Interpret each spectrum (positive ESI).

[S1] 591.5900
> 308.2979;1000 (C20H38NO+)
> 310.3136;998 (C20H40NO+)
> 325.3246;978 (C20H41N2O+)
> 327.3402;942 (C20H43N2O+)
> 307.3142;455 (C20H39N2+)
> 309.3296;435 (C20H41N2+)
> 591.5865;307 (C38H75N2O2+ precursor)
> 327.0602;100
> 573.5770;42 (C38H73N2O+ (loss of H2O))
> 282.2817;41 (C18H36NO+)
Interpretation: Tentatively N-[2-[[(Z)-octadec-9-enoyl]amino]ethyl]octadecanamide, CCCCCCCCC=CCCCCCCCC(=O)NCCNC(=O)CCCCCCCCCCCCCCCCC or a related isomer (C38H74N2O2, [M+H]+). Likely class: Fatty Acyls. RT = 67.3 min.
Candidates for C38H74N2O2 [M+H]+, with the chance of each: N-[2-[[(Z)-octadec-9-enoyl]amino]ethyl]octadecanamide, CCCCCCCCC=CCCCCCCCC(=O)NCCNC(=O)CCCCCCCCCCCCCCCCC (63%); something else (37%)

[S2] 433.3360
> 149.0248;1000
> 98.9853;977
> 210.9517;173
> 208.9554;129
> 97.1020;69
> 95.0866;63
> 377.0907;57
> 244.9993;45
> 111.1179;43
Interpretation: Tentative composition C27H45O4+. RT = 68.4 min

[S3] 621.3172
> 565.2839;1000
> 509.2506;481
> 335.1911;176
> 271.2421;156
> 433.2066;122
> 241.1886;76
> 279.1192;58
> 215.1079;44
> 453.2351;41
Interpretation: Ion formula C33H51O7P2+; adduct and structure open. A better scan would help confirm this. RT = 67.5 min

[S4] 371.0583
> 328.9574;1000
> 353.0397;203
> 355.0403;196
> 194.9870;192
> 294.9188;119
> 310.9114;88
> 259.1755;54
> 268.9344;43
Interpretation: Likely inorganic or metal-containing ion. RT = 67.6 min

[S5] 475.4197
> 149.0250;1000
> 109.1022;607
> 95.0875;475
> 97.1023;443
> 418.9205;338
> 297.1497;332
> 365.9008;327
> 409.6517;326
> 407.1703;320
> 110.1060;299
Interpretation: Tentative composition C31H55O3+. A better scan would help confirm this. RT = 68.0 min

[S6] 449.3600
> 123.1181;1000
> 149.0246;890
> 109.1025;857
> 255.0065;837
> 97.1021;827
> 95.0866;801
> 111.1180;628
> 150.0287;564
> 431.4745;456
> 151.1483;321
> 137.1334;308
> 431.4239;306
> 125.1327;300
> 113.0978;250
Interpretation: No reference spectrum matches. No confident formula. By mass alone: 125.1327 C9H17+, 111.1180 C8H15+, 109.1025 C8H13+, 97.1021 C7H13+. RT = 66.8 min

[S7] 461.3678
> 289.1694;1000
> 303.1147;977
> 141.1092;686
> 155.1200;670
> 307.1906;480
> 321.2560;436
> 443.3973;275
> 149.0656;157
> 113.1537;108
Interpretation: Tentative composition C29H49O4+. A better scan would help confirm this. Much of the strong signal is not assigned to this ion. RT = 66.6 min

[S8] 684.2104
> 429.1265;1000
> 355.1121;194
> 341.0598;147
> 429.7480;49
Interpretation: Likely siloxane background ion. A better scan would help confirm this. RT = 67.0 min

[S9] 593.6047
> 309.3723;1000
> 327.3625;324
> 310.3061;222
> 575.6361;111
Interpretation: Ion formula C38H77N2O2+; adduct and structure open. A better scan would help confirm this. Much of the strong signal is not assigned to this ion. RT = 68.2 min

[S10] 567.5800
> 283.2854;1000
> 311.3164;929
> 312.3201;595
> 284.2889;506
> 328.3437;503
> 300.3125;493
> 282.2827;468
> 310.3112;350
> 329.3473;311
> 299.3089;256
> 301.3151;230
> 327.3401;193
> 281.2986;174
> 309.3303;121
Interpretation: Tentative composition C36H73N2O2+. The selected precursor is its M+2 isotope peak. RT = 66.9 min

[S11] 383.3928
> 383.3924;1000 (C25H51O2+ precursor)
> 327.0814;893
> 103.0765;401 (C5H11O2+)
> 97.1022;318 (C7H13+)
> 135.1183;230 (C10H15+)
> 95.0866;216 (C7H11+)
> 139.1131;204 (C9H15O+)
> 153.1288;197 (C10H17O+)
> 125.0974;191 (C8H13O+)
> 117.0922;180 (C6H13O2+)
> 121.1025;176 (C9H13+)
> 149.1341;162 (C11H17+)
> 109.1024;156 (C8H13+)
> 111.1179;140 (C8H15+)
Interpretation: C25H51O2+; most likely C25H50O2 as [M+H]+. No structure assigned. Likely class: Fatty Acyls. RT = 66.7 min.
Candidates for C25H50O2 [M+H]+, with the chance of each: Methyl tetracosanoate, CCCCCCCCCCCCCCCCCCCCCCCC(=O)OC (38%); something else (62%)

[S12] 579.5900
> 296.2980;1000 (C19H38NO+)
> 310.3138;999 (C20H40NO+)
> 313.3246;399 (C19H41N2O+)
> 327.3404;389 (C20H43N2O+)
> 295.3141;237 (C19H39N2+)
> 309.3298;226 (C20H41N2+)
> 95.0866;56 (C7H11+)
> 282.2825;43 (C18H36NO+)
> 324.3297;40 (C21H42NO+)
Interpretation: Tentatively N-[2-(heptadecanoylamino)ethyl]octadecanamide, CCCCCCCCCCCCCCCCCC(=O)NCCNC(=O)CCCCCCCCCCCCCCCC or a related isomer (C37H74N2O2, [M+H]+). Likely class: Fatty Acyls. RT = 67.7 min.
Candidates for C37H74N2O2 [M+H]+, with the chance of each: N-[2-(heptadecanoylamino)ethyl]octadecanamide, CCCCCCCCCCCCCCCCCC(=O)NCCNC(=O)CCCCCCCCCCCCCCCC (66%); something else (34%)

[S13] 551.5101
> 551.5086;1000 (C35H67O4+ precursor)
> 95.0866;332 (C7H11+)
> 109.1023;243 (C8H13+)
> 239.2394;226 (C16H31O+)
> 123.1181;149 (C9H15+)
> 97.1022;111 (C7H13+)
> 137.1339;82 (C10H17+)
> 111.1180;49 (C8H15+)
> 221.2287;33 (C16H29+)
> 151.1496;31 (C11H19+)
> 282.2819;28
> 495.2711;27
> 296.2975;24
> 165.1654;23 (C12H21+)
Interpretation: Ion formula C35H67O4+; adduct and structure open. Likely class: Glycerolipids. RT = 67.4 min

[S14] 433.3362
> 149.0249;1000 (C8H5O3+)
> 98.9853;444
> 377.0961;95
> 244.9990;80
> 210.9519;78
> 109.1023;65 (C8H13+)
> 208.9543;58
> 147.1184;43 (C11H15+)
> 97.1025;43 (C7H13+)
Interpretation: Tentative composition C27H45O4+. RT = 67.2 min.
Candidates for C27H44O4 [M+H]+, with the chance of each: 2-O-decyl 1-O-nonyl benzene-1,2-dicarboxylate, CCCCCCCCCCOC(=O)c1ccccc1C(=O)OCCCCCCCCC (16%); something else (84%)

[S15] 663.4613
> 495.2710;1000 (C30H40O4P+)
> 551.3337;903 (C34H48O4P+)
> 607.3966;306 (C38H56O4P+ (loss of C4H8))
> 439.2074;113 (C26H32O4P+)
> 217.0200;73
> 469.3327;52
Interpretation: Likely Tris(2,4-di-tert-butylphenyl)phosphate, CC(C)(C)c1ccc(OP(=O)(Oc2ccc(C(C)(C)C)cc2C(C)(C)C)Oc2ccc(C(C)(C)C)cc2C(C)(C)C)c(C(C)(C)C)c1 (C42H63O4P, [M+H]+). Likely class: Organic phosphoric acids and derivatives. RT = 67.3 min.
Candidates for C42H63O4P [M+H]+, with the chance of each: Tris(2,4-di-tert-butylphenyl)phosphate, CC(C)(C)c1ccc(OP(=O)(Oc2ccc(C(C)(C)C)cc2C(C)(C)C)Oc2ccc(C(C)(C)C)cc2C(C)(C)C)c(C(C)(C)C)c1 (80%); tris(3,5-ditert-butylphenyl) phosphate, CC(C)(C)c1cc(OP(=O)(Oc2cc(C(C)(C)C)cc(C(C)(C)C)c2)Oc2cc(C(C)(C)C)cc(C(C)(C)C)c2)cc(C(C)(C)C)c1 (4%); something else (16%)

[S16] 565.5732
> 282.2823;1000 (C18H36NO+)
> 310.3138;950 (C20H40NO+)
> 299.3091;558 (C18H39N2O+)
> 327.3404;537 (C20H43N2O+)
> 281.2984;284 (C18H37N2+)
> 309.3297;268 (C20H41N2+)
> 565.5721;62 (C36H73N2O2+ precursor)
Interpretation: Likely N-[2-(hexadecanoylamino)ethyl]octadecanamide, CCCCCCCCCCCCCCCCCC(=O)NCCNC(=O)CCCCCCCCCCCCCCC or a close isomer (C36H72N2O2, [M+H]+). Likely class: Fatty Acyls. RT = 67.1 min.
Candidates for C36H72N2O2 [M+H]+, with the chance of each: N-[2-(hexadecanoylamino)ethyl]octadecanamide, CCCCCCCCCCCCCCCCCC(=O)NCCNC(=O)CCCCCCCCCCCCCCC (73%); something else (27%)

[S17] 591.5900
> 309.3171;1000 (C21H41O+)
> 307.3169;983 (C20H39N2+)
> 327.3212;340
> 325.3202;301
> 573.6150;267
> 310.2925;202
> 308.2694;201
> 335.3651;46
> 281.2209;43
Interpretation: Tentatively N-[2-[[(Z)-octadec-9-enoyl]amino]ethyl]octadecanamide, CCCCCCCCC=CCCCCCCCC(=O)NCCNC(=O)CCCCCCCCCCCCCCCCC or a related isomer (C38H74N2O2, [M+H]+). Likely class: Fatty Acyls. A better scan would help confirm this. RT = 67.4 min.
Candidates for C38H74N2O2 [M+H]+, with the chance of each: N-[2-[[(Z)-octadec-9-enoyl]amino]ethyl]octadecanamide, CCCCCCCCC=CCCCCCCCC(=O)NCCNC(=O)CCCCCCCCCCCCCCCCC (58%); something else (42%)

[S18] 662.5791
> 341.3088;1000 (C21H41O3+)
> 203.1818;205 (C15H23+)
> 361.2778;187 (C23H37O3+)
> 269.2297;161 (C20H29+)
> 95.0870;135 (C7H11+)
> 109.1025;130 (C8H13+)
> 97.1020;125 (C7H13+)
> 119.0867;117 (C9H11+)
> 121.1018;96 (C9H13+)
> 287.2401;92 (C20H31O+)
> 133.1025;82 (C10H13+)
> 123.1185;63 (C9H15+)
> 628.4194;62
> 420.0078;62
Interpretation: Tentative composition C41H76NO5+. RT = 67.8 min

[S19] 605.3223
> 335.1474;1000
> 549.3008;663 (C30H47O5P2+ (loss of C3H4O))
> 279.0722;412
> 271.1985;406
> 493.2128;230
> 297.1223;156
> 587.6102;134
> 215.1212;117
> 241.0867;117
> 223.1008;95
> 437.2431;66
> 586.6334;56
> 353.2672;53
> 243.1465;47
Interpretation: Ion formula C33H51O6P2+; adduct and structure open. Likely class: Benzene and substituted derivatives. A better scan would help confirm this. RT = 66.7 min

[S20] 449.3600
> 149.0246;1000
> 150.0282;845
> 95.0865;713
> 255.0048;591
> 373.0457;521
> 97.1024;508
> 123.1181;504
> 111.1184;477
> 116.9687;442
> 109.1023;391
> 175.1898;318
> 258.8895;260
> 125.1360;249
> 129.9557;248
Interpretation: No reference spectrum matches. No confident formula. By mass alone: 111.1184 C8H15+, 97.1024 C7H13+. RT = 67.9 min

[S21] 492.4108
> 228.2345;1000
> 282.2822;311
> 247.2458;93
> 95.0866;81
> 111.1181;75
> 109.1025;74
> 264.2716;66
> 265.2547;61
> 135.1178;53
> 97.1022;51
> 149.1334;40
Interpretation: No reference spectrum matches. Ranked ion formulas (unconfirmed): C30H54NO4+ (score 0.33, explains 78%); C27H58NO4S+ (score 0.24, explains 78%). By mass alone: 111.1181 C8H15+, 109.1025 C8H13+, 97.1022 C7H13+. RT = 66.2 min

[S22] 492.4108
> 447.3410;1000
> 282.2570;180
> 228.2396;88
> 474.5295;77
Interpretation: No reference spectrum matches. Ranked ion formulas (unconfirmed): C30H54NO4+ (score 0.22, explains 53%). RT = 66.2 min

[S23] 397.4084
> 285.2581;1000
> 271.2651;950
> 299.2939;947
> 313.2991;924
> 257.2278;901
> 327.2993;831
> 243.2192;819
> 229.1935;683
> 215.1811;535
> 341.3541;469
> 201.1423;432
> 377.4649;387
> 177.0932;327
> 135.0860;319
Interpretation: Tentative composition C26H53O2+. A better scan would help confirm this. Much of the strong signal is not assigned to this ion. RT = 67.6 min

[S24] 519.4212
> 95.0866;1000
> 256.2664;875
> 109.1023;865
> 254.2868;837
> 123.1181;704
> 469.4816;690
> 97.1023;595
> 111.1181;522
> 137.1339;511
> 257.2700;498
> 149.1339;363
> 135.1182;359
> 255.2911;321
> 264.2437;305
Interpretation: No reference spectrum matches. Ranked ion formulas (unconfirmed): C31H55N2O4+ (score 0.12, explains 81%). By mass alone: 111.1181 C8H15+, 97.1023 C7H13+. RT = 66.9 min

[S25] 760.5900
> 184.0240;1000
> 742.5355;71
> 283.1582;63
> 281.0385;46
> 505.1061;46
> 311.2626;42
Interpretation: Tentative composition C42H83NO8P+. RT = 68.3 min

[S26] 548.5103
> 284.2975;1000 (C18H38NO+)
> 282.2831;294 (C18H36NO+)
> 247.2431;98 (C18H31+)
> 297.0103;93
> 265.2549;90 (C18H33O+)
> 359.2857;61
> 177.1383;61
> 227.1276;60
> 208.9527;59
> 95.0863;58 (C7H11+)
> 349.6588;55
> 533.4631;54
Interpretation: Tentative composition C35H66NO3+. RT = 67.8 min

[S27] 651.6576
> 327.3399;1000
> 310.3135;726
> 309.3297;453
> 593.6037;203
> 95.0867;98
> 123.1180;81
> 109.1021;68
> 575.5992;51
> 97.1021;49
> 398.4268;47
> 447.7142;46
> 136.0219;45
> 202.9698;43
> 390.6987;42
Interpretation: Likely inorganic or metal-containing ion. A better scan would help confirm this. RT = 68.5 min

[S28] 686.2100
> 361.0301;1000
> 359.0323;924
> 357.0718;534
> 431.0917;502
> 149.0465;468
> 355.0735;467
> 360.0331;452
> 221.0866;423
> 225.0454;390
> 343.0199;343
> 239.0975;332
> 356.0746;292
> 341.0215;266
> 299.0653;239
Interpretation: Likely siloxane background ion. RT = 67.1 min

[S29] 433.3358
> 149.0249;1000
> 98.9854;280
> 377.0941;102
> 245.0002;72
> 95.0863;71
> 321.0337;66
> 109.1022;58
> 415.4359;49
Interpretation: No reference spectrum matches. Ranked ion formulas (unconfirmed): C27H45O4+ (score 0.39, explains 51%). RT = 66.1 min

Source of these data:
Source: Mus musculus
MS platform: LTQ Orbitrap Velos
Study design: Lipidomics of mouse dendritic cells infected with wild-type West Nile virus (NY strain), compared with mock-inoculated and untreated cells. Cells were sampled over a time course from 0 to 24 hours with two biological replicates per condition.
Preparation in this study: Lipid extraction from about 2x10^5 dendritic cells; LC-MS in positive ion mode on an LTQ Orbitrap Velos.
Material: dendritic cells
Time: 8 h
Treatment: mock inoculum
Method: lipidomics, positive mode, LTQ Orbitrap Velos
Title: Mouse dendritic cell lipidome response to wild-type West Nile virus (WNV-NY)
Tags: omics, proteomics, West Nile virus
Repository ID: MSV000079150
